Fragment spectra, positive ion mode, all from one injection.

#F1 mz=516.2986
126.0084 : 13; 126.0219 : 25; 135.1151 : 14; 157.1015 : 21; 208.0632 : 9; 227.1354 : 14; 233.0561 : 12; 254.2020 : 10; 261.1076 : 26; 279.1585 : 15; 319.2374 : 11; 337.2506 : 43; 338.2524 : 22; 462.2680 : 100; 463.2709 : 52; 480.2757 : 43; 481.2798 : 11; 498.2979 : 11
C26H46NO7S+; most likely C26H45NO7S as [M+H]+. No structure assigned. Likely class: Steroids and steroid derivatives. RT 228 s.
Peaks: m/z 480.2757 C26H42NO5S+ (2 H2O lost) | m/z 463.2709 C23H43O7S+ (C3H3N lost) | m/z 462.2680 C26H40NO4S+ (3 H2O lost) | m/z 337.2506 C24H33O+ | m/z 279.1585 C16H23O4+ | m/z 208.0632 C7H14NO4S+ | m/z 157.1015 C12H13+ | m/z 126.0219 C2H8NO3S+
Chance of each structure for C26H45NO7S [M+H]+: taurohyocholic acid, CC(CCC(=O)NCCS(=O)(=O)O)C1CCC2C3C(O)C(O)C4CC(O)CCC4(C)C3CCC12C 22% | CC(CCC(=O)NCCS(=O)(=O)O)C1CCC2C3(O)CCC4CC(O)CCC4(C)C3CC(O)C12C 5% | not listed 73%

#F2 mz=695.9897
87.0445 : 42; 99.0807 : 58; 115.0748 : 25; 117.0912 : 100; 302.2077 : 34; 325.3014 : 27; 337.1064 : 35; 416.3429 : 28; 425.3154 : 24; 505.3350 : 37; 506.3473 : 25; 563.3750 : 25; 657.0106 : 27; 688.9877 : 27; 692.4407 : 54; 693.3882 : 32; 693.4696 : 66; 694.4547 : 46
Fragments with one fitting formula: 117.0912 C6H13O2+, 99.0807 C6H11O+, 87.0445 C4H7O2+. No formula scored well. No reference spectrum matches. RT 485 s.

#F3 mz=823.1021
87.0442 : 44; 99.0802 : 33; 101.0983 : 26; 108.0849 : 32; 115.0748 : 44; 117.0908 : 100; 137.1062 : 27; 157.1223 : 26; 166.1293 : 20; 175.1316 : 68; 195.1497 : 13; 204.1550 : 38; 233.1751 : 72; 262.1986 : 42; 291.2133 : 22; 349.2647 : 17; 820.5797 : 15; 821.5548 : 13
Fragments with one fitting formula: 157.1223 C9H17O2+, 137.1062 C8H13N2+, 87.0442 C4H7O2+. No formula scored well. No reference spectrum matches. RT 540 s.

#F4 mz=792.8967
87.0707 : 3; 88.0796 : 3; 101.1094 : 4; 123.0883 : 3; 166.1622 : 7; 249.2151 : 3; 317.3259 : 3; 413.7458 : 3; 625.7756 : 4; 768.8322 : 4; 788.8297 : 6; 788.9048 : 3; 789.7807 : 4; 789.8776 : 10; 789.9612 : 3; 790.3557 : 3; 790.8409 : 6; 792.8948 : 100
No formula scored well. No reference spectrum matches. RT 576 s.

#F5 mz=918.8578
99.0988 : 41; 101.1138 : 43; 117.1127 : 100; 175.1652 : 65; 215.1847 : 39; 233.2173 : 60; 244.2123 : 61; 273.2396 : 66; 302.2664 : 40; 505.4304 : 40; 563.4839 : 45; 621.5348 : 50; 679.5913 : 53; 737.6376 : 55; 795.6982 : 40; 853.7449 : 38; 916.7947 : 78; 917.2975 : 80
Fragments with one fitting formula: 117.1127 C4H13N4+. No formula scored well. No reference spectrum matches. RT 577 s.

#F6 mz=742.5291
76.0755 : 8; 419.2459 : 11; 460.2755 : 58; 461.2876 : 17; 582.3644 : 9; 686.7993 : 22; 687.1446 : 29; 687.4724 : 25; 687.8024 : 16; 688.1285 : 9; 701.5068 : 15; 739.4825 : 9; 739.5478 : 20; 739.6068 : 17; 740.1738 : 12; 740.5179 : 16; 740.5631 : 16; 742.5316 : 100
Fragments with one fitting formula: 76.0755 C3H10NO+. No formula scored well. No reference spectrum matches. RT 624 s.

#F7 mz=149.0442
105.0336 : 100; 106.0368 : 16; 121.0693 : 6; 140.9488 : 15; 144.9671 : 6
Tentative composition C5H9O5+. RT 758 s.

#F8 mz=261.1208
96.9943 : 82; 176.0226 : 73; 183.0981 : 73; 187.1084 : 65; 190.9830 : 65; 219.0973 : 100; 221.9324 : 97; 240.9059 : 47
Tentative composition C12H18N2NaO3+. RT 774 s.

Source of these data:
Sample origin: Homo sapiens
MS platform: maXis
This injection: material: feces
Title: Danone fermentation study
